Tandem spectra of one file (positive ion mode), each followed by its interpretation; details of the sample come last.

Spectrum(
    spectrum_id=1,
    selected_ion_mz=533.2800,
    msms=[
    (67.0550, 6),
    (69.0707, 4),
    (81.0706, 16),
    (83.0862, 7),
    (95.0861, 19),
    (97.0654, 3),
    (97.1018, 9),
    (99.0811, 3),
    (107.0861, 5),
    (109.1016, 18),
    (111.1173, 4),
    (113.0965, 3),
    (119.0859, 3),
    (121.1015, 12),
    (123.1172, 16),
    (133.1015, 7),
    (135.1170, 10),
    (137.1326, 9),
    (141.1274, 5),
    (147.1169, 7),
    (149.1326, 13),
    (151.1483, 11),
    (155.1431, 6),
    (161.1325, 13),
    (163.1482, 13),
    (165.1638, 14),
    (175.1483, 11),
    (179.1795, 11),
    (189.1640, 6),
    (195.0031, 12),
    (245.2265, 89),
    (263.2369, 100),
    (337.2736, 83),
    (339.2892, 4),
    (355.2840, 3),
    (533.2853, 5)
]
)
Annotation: Small ions: 165.1638 C12H21+, 163.1482 C12H19+, 161.1325 C12H17+, 151.1483 C11H19+, 149.1326 C11H17+, 147.1169 C11H15+, 137.1326 C10H17+, 135.1170 C10H15+, 133.1015 C10H13+, 123.1172 C9H15+, 121.1015 C9H13+, 109.1016 C8H13+, 107.0861 C8H11+, 97.1018 C7H13+, 95.0861 C7H11+, 83.0862 C6H11+, 81.0706 C6H9+, 67.0550 C5H7+. Tentative formulas, best first: C22H45O14+ (score 0.47, explains 96%). It comes off at 16.4 min.

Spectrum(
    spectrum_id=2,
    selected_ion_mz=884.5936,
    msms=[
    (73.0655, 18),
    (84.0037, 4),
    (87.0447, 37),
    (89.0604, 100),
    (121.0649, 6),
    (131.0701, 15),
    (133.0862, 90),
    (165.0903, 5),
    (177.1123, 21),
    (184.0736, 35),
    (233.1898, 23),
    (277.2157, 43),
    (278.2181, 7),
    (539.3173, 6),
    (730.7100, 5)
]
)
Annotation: Small ions: 89.0604 C4H9O2+, 87.0447 C4H7O2+, 73.0655 C4H9O+. It comes off at 16.5 min.

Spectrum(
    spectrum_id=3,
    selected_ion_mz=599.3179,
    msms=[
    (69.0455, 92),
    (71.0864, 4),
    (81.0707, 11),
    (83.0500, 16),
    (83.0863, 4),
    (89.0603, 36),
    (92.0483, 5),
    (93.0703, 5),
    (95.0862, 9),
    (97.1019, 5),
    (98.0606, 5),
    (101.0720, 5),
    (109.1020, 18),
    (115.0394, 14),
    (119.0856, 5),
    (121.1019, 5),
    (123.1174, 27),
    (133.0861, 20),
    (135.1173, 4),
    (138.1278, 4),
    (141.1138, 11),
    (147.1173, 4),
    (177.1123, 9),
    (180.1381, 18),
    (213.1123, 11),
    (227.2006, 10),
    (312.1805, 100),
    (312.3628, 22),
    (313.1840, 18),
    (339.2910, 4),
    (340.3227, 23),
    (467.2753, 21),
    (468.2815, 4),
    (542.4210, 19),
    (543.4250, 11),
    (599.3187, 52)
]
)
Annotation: Losses from the precursor: C5H8O4 to 467.2753. Small ions: 141.1138 C6H13N4+, 123.1174 C9H15+, 115.0394 C5H7O3+, 109.1020 C8H13+, 98.0606 C5H8NO+, 97.1019 C7H13+, 95.0862 C7H11+, 89.0603 C4H9O2+, 83.0500 C5H7O+, 81.0707 C6H9+, 69.0455 C3H5N2+. Tentative formulas, best first: C29H47N2O11+ (score 0.09, explains 84%). It comes off at 16.6 min.

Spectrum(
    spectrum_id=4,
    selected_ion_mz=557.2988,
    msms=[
    (57.0708, 11, "C4H9+"),
    (67.0551, 3),
    (69.0455, 2),
    (69.0707, 4),
    (71.0864, 13, "C5H11+"),
    (75.0449, 3),
    (81.0706, 9, "C6H9+"),
    (83.0863, 11, "C6H11+"),
    (85.1019, 11, "C6H13+"),
    (89.0604, 5, "C4H9O2+"),
    (95.0862, 18, "C7H11+"),
    (97.1019, 8, "C7H13+"),
    (109.1016, 12, "C8H13+"),
    (111.1174, 3),
    (123.1172, 10, "C9H15+"),
    (125.1328, 4),
    (133.0861, 3),
    (137.1327, 5, "C10H17+"),
    (151.1487, 3),
    (165.1638, 2),
    (198.9745, 2),
    (221.2262, 3),
    (239.2371, 42, "C16H31O+"),
    (240.2406, 7),
    (257.2477, 8, "C16H33O2+"),
    (313.2739, 100, "C19H37O3+"),
    (314.2771, 22),
    (359.0292, 3)
]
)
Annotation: Tentatively the lipid SQMG 16:0 (C25H48O11S, [M+H]+). (p = 0.64). It comes off at 16.5 min.

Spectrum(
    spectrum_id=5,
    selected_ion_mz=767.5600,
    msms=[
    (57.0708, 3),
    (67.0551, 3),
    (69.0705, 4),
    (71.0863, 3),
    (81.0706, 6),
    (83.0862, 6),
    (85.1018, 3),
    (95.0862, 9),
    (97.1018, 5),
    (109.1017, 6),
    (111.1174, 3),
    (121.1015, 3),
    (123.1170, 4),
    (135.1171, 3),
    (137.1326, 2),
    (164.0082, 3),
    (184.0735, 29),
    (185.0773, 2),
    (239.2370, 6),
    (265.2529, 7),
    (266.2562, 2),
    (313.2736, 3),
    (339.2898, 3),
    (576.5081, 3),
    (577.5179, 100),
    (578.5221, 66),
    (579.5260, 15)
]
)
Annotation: Small ions: 109.1017 C8H13+, 97.1018 C7H13+, 95.0862 C7H11+, 83.0862 C6H11+, 81.0706 C6H9+. It comes off at 16.5 min.

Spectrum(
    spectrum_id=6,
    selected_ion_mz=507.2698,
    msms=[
    (57.0707, 5, "C4H9+"),
    (67.0551, 2),
    (69.0706, 3),
    (71.0863, 5, "C5H11+"),
    (81.0707, 4),
    (83.0862, 5, "C6H11+"),
    (85.0767, 2),
    (85.1018, 4),
    (95.0861, 6, "C7H11+"),
    (96.9958, 5),
    (97.0652, 3),
    (97.1016, 3),
    (104.1075, 7),
    (109.1015, 5, "C8H13+"),
    (121.1016, 5, "C9H13+"),
    (123.1172, 5, "C9H15+"),
    (135.1168, 4, "C10H15+"),
    (137.1330, 3),
    (149.1325, 2),
    (176.9924, 7, "C3H7NaO5P+"),
    (183.0532, 12),
    (184.0736, 8),
    (195.0031, 100, "C3H9NaO6P+"),
    (196.0064, 3),
    (219.2110, 14, "C16H27+"),
    (237.2213, 26, "C16H29O+"),
    (239.2366, 3),
    (255.2328, 4, "C16H31O2+"),
    (311.2581, 22),
    (313.2737, 35, "C19H37O3+ (loss of C3H8NaO6P)"),
    (314.2772, 8),
    (325.2739, 7),
    (329.2693, 3),
    (353.3052, 3),
    (489.4577, 3),
    (507.2650, 8)
]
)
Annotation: Probably LPG 16:0, C22H45O9P, as [M+Na]+. (p = 0.76). It comes off at 16.7 min.

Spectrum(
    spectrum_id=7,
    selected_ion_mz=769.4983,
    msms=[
    (72.0816, 10),
    (184.0735, 3),
    (195.0032, 100, "C3H9NaO6P+"),
    (196.0072, 3),
    (575.5043, 9),
    (576.5060, 4),
    (579.5253, 10),
    (580.5311, 2),
    (597.4867, 5)
]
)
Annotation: Ion C40H75NaO10P+, likely [M+Na]+ of C40H75O10P; structure open. Likely class: Glycerophospholipids. (p = 0.78). It comes off at 16.4 min.

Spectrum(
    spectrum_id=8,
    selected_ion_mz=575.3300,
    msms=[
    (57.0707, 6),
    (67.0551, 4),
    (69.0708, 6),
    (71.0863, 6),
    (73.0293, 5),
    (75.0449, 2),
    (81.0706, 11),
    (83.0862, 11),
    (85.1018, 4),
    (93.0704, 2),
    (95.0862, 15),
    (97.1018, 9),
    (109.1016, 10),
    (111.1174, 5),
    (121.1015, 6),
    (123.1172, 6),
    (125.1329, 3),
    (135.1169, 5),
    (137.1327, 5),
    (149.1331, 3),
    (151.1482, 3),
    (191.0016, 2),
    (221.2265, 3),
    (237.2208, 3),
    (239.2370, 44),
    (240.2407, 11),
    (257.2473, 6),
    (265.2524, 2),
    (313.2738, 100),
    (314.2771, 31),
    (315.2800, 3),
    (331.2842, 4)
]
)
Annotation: Tentatively the lipid SQMG 16:0 (C25H48O11S, [M+NH4]+). What was isolated is the M+1 isotope of that ion. (p = 0.52). It comes off at 16.5 min.

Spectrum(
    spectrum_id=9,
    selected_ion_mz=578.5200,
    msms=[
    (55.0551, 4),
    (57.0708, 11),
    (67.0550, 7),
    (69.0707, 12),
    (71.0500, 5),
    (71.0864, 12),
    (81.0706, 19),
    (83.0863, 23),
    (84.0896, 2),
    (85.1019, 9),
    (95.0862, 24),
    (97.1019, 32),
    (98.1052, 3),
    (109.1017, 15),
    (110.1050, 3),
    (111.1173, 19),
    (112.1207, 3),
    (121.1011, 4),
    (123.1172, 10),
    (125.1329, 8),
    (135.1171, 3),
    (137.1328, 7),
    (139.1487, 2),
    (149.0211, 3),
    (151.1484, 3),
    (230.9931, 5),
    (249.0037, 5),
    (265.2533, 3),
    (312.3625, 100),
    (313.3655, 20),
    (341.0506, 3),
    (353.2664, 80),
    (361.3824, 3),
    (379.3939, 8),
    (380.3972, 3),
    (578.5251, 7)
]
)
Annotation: Small ions: 137.1328 C10H17+, 125.1329 C9H17+, 123.1172 C9H15+, 111.1173 C8H15+, 109.1017 C8H13+, 97.1019 C7H13+, 95.0862 C7H11+, 85.1019 C6H13+, 83.0863 C6H11+, 81.0706 C6H9+, 71.0864 C5H11+, 69.0707 C5H9+, 67.0550 C5H7+, 57.0708 C4H9+. It comes off at 16.5 min.

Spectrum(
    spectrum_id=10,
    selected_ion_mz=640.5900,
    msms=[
    (89.0604, 5),
    (133.0861, 4),
    (184.0738, 3),
    (198.9740, 4),
    (255.2315, 5),
    (283.2631, 100, "C18H35O2+"),
    (284.2663, 16),
    (311.2941, 6),
    (312.3622, 9),
    (463.2208, 4),
    (555.2648, 7),
    (556.2717, 3),
    (640.5886, 12, "C39H78NO5+ precursor")
]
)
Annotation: Best ion formula, uncertain: C39H78NO5+. It comes off at 16.7 min.

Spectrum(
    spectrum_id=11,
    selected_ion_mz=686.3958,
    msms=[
    (71.0862, 2),
    (83.0862, 3),
    (85.1018, 2),
    (95.0861, 4, "C7H11+"),
    (97.1017, 2),
    (109.1017, 3),
    (123.1172, 2),
    (239.2371, 36, "C16H31O+"),
    (240.2404, 6),
    (257.2478, 4, "C16H33O2+"),
    (313.2737, 100, "C19H37O3+"),
    (314.2770, 20),
    (331.2845, 12, "C19H39O4+"),
    (332.2872, 2),
    (601.2640, 4)
]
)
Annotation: Best ion formula, uncertain: C31H60NO15+. (p = 0.73). It comes off at 16.5 min.

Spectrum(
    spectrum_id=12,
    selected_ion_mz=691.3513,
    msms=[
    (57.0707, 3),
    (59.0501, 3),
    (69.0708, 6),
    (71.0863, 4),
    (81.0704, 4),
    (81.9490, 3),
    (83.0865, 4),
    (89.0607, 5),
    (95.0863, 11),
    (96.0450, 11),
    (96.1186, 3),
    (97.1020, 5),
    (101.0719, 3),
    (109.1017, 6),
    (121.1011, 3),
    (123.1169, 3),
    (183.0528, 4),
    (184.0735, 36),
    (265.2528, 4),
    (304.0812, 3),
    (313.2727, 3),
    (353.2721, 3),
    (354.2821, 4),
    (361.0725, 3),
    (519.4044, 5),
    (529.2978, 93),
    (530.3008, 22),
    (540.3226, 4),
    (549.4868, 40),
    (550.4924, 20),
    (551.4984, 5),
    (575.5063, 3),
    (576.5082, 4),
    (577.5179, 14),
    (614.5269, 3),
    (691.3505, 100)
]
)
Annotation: Losses from the precursor: C6H10O5 to 529.2978. Small ions: 109.1017 C8H13+, 97.1020 C7H13+, 96.0450 C5H6NO+, 95.0863 C7H11+, 89.0607 C4H9O2+, 69.0708 C5H9+. It comes off at 16.6 min.

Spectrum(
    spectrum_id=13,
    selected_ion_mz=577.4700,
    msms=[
    (55.0550, 11, "C4H7+"),
    (57.0708, 36, "C4H9+"),
    (67.0551, 23, "C5H7+"),
    (69.0707, 40, "C5H9+"),
    (71.0500, 14, "C4H7O+"),
    (71.0863, 37, "C5H11+"),
    (73.0292, 22, "C3H5O2+"),
    (81.0705, 56, "C6H9+"),
    (83.0862, 76, "C6H11+"),
    (84.0895, 6),
    (85.0655, 7, "C5H9O+"),
    (85.1019, 29, "C6H13+"),
    (95.0861, 75, "C7H11+"),
    (96.0894, 7),
    (97.1018, 100, "C7H13+"),
    (98.1050, 7),
    (109.1016, 52, "C8H13+"),
    (111.1173, 62, "C8H15+"),
    (121.1016, 12, "C9H13+"),
    (123.1172, 40, "C9H15+"),
    (125.1328, 30, "C9H17+"),
    (135.1172, 12, "C10H15+"),
    (137.1326, 23, "C10H17+"),
    (139.1481, 10, "C10H19+"),
    (149.1326, 8, "C11H17+"),
    (151.1485, 14, "C11H19+"),
    (165.1640, 8, "C12H21+"),
    (239.2373, 15, "C16H31O+"),
    (265.2523, 13),
    (312.3623, 46),
    (313.2739, 24, "C19H37O3+"),
    (314.2764, 12),
    (315.2801, 10),
    (361.3823, 11),
    (379.3936, 35, "C26H51O+ (loss of C6H14O7)"),
    (380.3971, 13)
]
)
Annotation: Likely CC(O)CCCCCCCCCCCCCCCCCCCCCC(O)CCOC1OC(CO)C(O)C(O)C1O or a close isomer (C32H64O8, [M+H]+). Likely class: Fatty Acyls. (p = 0.85). It comes off at 16.5 min.
Candidates for C32H64O8 [M+H]+, with the chance of each: CC(O)CCCCCCCCCCCCCCCCCCCCCC(O)CCOC1OC(CO)C(O)C(O)C1O: 0.37; other: 0.63

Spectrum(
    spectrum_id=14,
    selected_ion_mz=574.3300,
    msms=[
    (57.0707, 4, "C4H9+"),
    (67.0551, 2),
    (69.0707, 3),
    (71.0863, 4, "C5H11+"),
    (81.0706, 7, "C6H9+"),
    (83.0863, 7, "C6H11+"),
    (85.1018, 3),
    (95.0862, 11, "C7H11+"),
    (97.1017, 6, "C7H13+"),
    (109.1017, 7, "C8H13+"),
    (111.1171, 3),
    (121.1016, 3),
    (123.1172, 5, "C9H15+"),
    (125.1330, 2),
    (135.1168, 3),
    (137.1326, 3),
    (151.1484, 2),
    (191.0008, 2),
    (221.2262, 2),
    (239.2370, 41, "C16H31O+"),
    (240.2405, 6),
    (257.2477, 5, "C16H33O2+"),
    (313.2737, 100, "C19H37O3+"),
    (314.2770, 20),
    (331.2842, 4)
]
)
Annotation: Tentatively the lipid SQMG 16:0 (C25H48O11S, [M+NH4]+). (p = 0.58). It comes off at 16.4 min.

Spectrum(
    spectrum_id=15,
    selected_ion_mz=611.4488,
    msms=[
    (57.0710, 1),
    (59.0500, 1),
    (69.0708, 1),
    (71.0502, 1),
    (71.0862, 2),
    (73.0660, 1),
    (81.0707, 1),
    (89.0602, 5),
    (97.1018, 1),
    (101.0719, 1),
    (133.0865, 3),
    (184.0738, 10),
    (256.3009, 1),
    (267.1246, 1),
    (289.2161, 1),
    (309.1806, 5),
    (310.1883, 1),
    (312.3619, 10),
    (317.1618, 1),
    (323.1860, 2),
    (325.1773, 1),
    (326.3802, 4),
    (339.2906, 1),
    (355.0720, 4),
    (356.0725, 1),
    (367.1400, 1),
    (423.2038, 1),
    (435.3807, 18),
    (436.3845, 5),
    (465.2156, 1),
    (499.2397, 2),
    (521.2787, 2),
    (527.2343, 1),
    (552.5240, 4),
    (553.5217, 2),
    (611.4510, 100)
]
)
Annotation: Small ions: 101.0719 C4H9N2O+, 97.1018 C7H13+, 89.0602 C4H9O2+, 81.0707 C6H9+, 71.0862 C5H11+, 71.0502 C4H7O+, 69.0708 C5H9+, 59.0500 C3H7O+. It comes off at 16.5 min.

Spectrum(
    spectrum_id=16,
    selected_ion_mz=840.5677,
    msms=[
    (73.0655, 4, "C4H9O+"),
    (87.0447, 30, "C4H7O2+"),
    (89.0604, 100, "C4H9O2+"),
    (90.0638, 3),
    (107.0709, 7, "C4H11O3+"),
    (117.0915, 4),
    (121.0651, 9, "C8H9O+"),
    (131.0705, 12, "C6H11O3+"),
    (133.0861, 80, "C6H13O3+"),
    (134.0896, 3),
    (147.0803, 9, "C10H11O+"),
    (149.0963, 3),
    (165.0912, 10, "C10H13O2+"),
    (167.1070, 3),
    (175.0972, 6, "C8H15O4+"),
    (177.1124, 18, "C8H17O4+"),
    (184.0731, 7),
    (191.1069, 4, "C12H15O2+"),
    (193.1224, 3),
    (209.1174, 4),
    (233.1900, 21, "C16H25O+"),
    (259.2057, 3),
    (275.2372, 5, "C19H31O+"),
    (277.2162, 39, "C18H29O2+"),
    (278.2187, 6),
    (321.2426, 3)
]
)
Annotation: Ion C42H82NO15+, likely [M+NH4]+ of C42H78O15; structure open. (p = 0.73). It comes off at 16.5 min.
Candidates for C42H78O15 [M+NH4]+, with the chance of each: Triton X-100.14, CC(C)(C)CC(C)(C)c1ccc(OCCOCCOCCOCCOCCOCCOCCOCCOCCOCCOCCOCCOCCOCCO)cc1: 0.30; CCCCCCCCc1ccc(OCCOCCOCCOCCOCCOCCOCCOCCOCCOCCOCCOCCOCCOCCO)cc1: 0.15; other: 0.55

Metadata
Sample origin: Nostoc punctiforme
MS platform: Q Exactive
Preparation in this study: Colonies and surrounding agar extracted; analysed by UPLC-MS on a Q Exactive.
This injection: strain: ATCC 29133 (PCC 73102); extract: colony and surrounding agar; genotype: wild type
Dataset: Nostoc punctiforme ATCC 29133
